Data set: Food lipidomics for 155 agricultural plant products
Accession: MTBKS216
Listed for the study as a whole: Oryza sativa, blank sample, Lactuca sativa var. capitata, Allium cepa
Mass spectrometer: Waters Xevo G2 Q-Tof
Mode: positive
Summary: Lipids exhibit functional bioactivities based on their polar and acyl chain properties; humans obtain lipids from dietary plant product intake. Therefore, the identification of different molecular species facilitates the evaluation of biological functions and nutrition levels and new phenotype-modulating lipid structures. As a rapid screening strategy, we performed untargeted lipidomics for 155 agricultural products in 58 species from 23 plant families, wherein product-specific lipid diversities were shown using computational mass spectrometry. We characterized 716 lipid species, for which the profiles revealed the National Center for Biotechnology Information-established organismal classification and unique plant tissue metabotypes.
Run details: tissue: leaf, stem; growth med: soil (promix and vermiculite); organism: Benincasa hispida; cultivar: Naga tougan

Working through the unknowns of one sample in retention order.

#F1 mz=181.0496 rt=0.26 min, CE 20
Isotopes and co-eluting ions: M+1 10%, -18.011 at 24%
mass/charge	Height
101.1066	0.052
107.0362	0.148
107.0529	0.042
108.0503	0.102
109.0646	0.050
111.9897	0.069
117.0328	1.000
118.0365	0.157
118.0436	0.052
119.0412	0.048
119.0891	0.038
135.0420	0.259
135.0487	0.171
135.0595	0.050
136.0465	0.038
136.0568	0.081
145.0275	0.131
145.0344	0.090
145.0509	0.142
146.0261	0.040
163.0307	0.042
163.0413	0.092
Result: C9H9O4+; most likely C9H8O4 as [M+H]+. No structure assigned. Confidence 0.84.
Chance of each structure for C9H8O4 [M+H]+: 0.29 Caffeic acid, O=C(O)C=Cc1ccc(O)c(O)c1 | 0.71 other

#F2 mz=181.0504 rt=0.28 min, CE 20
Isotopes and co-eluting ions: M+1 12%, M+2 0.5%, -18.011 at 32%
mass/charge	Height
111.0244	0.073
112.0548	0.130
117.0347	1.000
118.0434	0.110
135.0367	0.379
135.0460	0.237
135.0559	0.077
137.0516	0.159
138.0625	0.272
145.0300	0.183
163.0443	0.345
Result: Neutral losses: 2 H2O to 145.0300, CH2O2 to 135.0460, CH2O2 + H2O to 117.0347.

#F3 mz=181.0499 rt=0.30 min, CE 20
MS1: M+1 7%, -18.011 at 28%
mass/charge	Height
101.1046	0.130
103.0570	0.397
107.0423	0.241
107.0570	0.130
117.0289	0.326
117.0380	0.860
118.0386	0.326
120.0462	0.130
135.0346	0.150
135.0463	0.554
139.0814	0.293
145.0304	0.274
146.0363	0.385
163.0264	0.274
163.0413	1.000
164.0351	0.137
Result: Neutral losses: 2 H2O to 145.0304. The ion is C9H9O4+. A better scan would help confirm this. Some main peaks are unassigned, so the spectrum may be mixed.

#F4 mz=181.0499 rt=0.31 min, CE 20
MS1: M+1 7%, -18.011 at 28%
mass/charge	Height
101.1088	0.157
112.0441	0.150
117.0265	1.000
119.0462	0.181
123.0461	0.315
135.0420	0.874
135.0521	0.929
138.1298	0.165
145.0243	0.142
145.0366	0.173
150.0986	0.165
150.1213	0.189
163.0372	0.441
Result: The ion is C9H9O4+. A better scan would help confirm this. Some main peaks are unassigned, so the spectrum may be mixed.

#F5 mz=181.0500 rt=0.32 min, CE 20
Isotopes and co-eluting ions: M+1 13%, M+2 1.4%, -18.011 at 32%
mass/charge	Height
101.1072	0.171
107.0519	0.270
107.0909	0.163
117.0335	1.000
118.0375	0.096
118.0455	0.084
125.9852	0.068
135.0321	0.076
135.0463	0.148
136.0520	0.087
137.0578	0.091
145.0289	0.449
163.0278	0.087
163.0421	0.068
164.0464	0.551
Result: Neutral losses: 2 H2O to 145.0289, CH2O2 to 135.0463, CH2O2 + H2O to 117.0335. C9H9O4+; most likely C9H8O4 as [M+H]+. No structure assigned. A better scan would help confirm this. Confidence 0.79.
Chance of each structure for C9H8O4 [M+H]+: 0.24 Caffeic acid, O=C(O)C=Cc1ccc(O)c(O)c1 | 0.76 other

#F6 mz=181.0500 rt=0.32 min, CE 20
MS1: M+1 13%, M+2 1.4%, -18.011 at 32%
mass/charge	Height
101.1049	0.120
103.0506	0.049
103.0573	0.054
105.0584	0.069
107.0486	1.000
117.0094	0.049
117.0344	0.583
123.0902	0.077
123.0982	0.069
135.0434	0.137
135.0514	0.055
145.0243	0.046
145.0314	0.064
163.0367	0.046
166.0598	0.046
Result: Neutral losses: CH2O2 + H2O to 117.0344. C9H9O4+; most likely C9H8O4 as [M+H]+. No structure assigned. A better scan would help confirm this. Confidence 0.79.
Chance of each structure for C9H8O4 [M+H]+: 0.24 Caffeic acid, O=C(O)C=Cc1ccc(O)c(O)c1 | 0.76 other

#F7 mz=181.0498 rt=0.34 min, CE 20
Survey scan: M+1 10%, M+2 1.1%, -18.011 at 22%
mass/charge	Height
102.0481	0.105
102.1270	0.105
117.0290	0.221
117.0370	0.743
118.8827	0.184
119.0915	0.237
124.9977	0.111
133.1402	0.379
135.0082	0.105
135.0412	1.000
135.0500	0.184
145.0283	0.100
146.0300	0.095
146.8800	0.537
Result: Neutral losses: 2 H2O to 145.0283, C2H6O to 135.0082. The ion is C9H9O4+. A better scan would help confirm this. Some main peaks are unassigned, so the spectrum may be mixed.

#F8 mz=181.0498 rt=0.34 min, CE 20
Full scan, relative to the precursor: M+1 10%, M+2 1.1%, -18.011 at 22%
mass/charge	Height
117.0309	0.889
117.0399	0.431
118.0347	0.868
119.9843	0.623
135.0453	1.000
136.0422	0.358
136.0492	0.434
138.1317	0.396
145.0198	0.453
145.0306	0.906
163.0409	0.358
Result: Neutral losses: H2O to 163.0409, CH2O2 to 135.0453. C9H9O4+; most likely C9H8O4 as [M+H]+. No structure assigned. Some main peaks are unassigned, so the spectrum may be mixed.

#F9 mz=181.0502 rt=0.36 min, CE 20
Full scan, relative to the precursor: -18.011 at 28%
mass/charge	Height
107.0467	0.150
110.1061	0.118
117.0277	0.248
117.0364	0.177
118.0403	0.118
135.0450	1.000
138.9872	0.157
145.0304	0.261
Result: Neutral losses: 2 H2O to 145.0304, CH2O2 to 135.0450.

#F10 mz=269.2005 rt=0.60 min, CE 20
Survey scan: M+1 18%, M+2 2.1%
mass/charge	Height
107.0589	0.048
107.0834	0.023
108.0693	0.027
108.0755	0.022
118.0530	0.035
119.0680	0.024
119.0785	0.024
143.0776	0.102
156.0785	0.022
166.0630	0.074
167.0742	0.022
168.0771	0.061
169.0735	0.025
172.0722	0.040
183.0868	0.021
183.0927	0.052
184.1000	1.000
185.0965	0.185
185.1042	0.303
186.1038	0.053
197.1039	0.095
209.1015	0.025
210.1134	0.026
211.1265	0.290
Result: [M+H]+ of C18H24N2; best candidate, uncertain: 6PPD, CC(C)CC(C)Nc1ccc(Nc2ccccc2)cc1. A better scan would help confirm this. Confidence 0.54.
Chance of each structure for C18H24N2 [M+H]+: 0.54 6PPD, CC(C)CC(C)Nc1ccc(Nc2ccccc2)cc1 | 0.12 N-(4-Methylpentan-2-yl)-N-phenylbenzene-1,4-diamine, CC(C)CC(C)N(c1ccccc1)c1ccc(N)cc1 | 0.34 other

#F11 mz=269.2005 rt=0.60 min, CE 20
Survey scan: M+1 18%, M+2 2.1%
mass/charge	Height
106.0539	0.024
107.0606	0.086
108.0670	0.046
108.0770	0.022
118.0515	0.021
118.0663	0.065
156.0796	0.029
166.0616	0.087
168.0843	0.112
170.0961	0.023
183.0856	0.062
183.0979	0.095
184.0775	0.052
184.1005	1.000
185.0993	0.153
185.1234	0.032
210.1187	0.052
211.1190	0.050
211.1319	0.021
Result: C18H24N2, seen as [M+H]+; assigned to 6PPD, CC(C)CC(C)Nc1ccc(Nc2ccccc2)cc1. Class: Organonitrogen compounds. A better scan would help confirm this. Confidence 0.93.
Chance of each structure for C18H24N2 [M+H]+: 0.93 6PPD, CC(C)CC(C)Nc1ccc(Nc2ccccc2)cc1 | 0.07 other

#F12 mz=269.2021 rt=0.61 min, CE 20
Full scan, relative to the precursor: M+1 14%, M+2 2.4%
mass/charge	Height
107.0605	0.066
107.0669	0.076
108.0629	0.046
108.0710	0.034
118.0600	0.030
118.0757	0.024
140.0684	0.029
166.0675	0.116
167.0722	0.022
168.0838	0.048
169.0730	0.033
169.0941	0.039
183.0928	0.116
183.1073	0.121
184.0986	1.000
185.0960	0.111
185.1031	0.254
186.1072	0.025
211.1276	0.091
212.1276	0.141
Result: C18H24N2, seen as [M+H]+; assigned to 6PPD, CC(C)CC(C)Nc1ccc(Nc2ccccc2)cc1. Class: Organonitrogen compounds. A better scan would help confirm this. Confidence 0.93.
Chance of each structure for C18H24N2 [M+H]+: 0.93 6PPD, CC(C)CC(C)Nc1ccc(Nc2ccccc2)cc1 | 0.07 other

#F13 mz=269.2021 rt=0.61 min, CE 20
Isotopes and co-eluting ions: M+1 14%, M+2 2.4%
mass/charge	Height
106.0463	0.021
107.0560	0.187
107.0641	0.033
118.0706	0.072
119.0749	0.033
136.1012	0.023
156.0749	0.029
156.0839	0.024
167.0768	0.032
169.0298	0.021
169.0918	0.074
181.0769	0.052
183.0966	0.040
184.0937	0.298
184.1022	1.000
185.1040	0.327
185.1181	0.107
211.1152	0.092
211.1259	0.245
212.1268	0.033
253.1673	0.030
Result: The ion is C18H25N2+. A better scan would help confirm this. Some main peaks are unassigned, so the spectrum may be mixed.

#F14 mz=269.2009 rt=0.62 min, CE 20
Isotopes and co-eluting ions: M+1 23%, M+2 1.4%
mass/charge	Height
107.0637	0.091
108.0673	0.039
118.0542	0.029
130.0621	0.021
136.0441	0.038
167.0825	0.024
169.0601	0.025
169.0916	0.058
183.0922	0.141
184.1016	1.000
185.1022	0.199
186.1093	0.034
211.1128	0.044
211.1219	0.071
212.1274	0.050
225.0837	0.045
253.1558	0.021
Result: The ion is C18H25N2+. A better scan would help confirm this. Some main peaks are unassigned, so the spectrum may be mixed.

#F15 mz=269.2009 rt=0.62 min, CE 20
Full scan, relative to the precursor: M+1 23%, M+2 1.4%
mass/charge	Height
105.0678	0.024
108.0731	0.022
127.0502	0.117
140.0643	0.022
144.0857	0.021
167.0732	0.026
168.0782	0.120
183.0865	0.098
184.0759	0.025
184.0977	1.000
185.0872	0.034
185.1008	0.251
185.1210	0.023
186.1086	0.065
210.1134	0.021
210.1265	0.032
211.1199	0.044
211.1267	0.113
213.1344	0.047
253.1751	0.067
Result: The ion is C18H25N2+. A better scan would help confirm this. Some main peaks are unassigned, so the spectrum may be mixed.

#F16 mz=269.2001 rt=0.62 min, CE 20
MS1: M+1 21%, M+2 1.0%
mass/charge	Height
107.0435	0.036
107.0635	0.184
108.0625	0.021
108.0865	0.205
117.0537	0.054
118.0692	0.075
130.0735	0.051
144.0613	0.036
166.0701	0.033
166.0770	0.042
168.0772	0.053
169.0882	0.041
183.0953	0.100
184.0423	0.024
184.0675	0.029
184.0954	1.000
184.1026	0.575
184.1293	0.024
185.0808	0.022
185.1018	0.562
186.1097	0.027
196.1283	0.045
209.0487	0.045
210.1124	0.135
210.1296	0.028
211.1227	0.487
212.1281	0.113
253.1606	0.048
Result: The ion is C18H25N2+. A better scan would help confirm this. Some main peaks are unassigned, so the spectrum may be mixed.

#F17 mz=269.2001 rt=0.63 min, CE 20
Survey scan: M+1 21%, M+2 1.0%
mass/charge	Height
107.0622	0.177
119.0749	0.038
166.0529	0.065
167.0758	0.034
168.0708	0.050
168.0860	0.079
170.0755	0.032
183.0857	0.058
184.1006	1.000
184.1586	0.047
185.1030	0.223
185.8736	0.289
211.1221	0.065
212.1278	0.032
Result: [M+H]+ of C18H24N2; best candidate, uncertain: 6PPD, CC(C)CC(C)Nc1ccc(Nc2ccccc2)cc1.

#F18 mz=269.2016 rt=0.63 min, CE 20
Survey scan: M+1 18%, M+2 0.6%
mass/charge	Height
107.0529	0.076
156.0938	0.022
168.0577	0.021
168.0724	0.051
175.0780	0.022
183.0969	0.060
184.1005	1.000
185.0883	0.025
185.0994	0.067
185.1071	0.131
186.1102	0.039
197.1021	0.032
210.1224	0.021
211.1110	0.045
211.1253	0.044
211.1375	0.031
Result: C18H24N2, seen as [M+H]+; assigned to 6PPD, CC(C)CC(C)Nc1ccc(Nc2ccccc2)cc1. Class: Organonitrogen compounds. A better scan would help confirm this. Confidence 0.93.
Chance of each structure for C18H24N2 [M+H]+: 0.93 6PPD, CC(C)CC(C)Nc1ccc(Nc2ccccc2)cc1 | 0.07 other

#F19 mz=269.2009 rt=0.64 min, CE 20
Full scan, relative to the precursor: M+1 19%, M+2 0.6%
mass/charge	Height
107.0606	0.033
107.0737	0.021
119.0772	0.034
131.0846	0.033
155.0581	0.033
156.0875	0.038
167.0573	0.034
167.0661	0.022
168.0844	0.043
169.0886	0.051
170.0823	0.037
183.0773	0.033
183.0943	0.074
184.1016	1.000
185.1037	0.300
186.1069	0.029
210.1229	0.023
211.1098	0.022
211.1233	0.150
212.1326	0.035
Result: The ion is C18H25N2+. A better scan would help confirm this. Some main peaks are unassigned, so the spectrum may be mixed.
